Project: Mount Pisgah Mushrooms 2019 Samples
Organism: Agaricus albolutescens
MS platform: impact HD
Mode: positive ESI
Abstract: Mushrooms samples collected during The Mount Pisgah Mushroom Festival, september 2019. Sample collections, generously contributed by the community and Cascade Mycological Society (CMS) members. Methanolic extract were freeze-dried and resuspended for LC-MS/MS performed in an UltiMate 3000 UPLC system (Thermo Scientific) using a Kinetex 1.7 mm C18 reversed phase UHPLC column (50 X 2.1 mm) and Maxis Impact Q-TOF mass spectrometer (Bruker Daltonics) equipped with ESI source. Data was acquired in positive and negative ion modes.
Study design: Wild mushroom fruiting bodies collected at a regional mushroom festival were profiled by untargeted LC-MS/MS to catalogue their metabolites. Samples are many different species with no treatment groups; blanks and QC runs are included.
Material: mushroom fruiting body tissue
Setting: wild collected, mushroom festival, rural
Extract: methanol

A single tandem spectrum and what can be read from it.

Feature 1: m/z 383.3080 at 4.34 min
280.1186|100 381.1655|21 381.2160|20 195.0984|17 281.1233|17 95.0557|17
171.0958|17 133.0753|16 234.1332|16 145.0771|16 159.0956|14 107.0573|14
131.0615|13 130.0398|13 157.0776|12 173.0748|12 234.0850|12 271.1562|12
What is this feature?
Small ions: 130.0398 C7H4N3+.
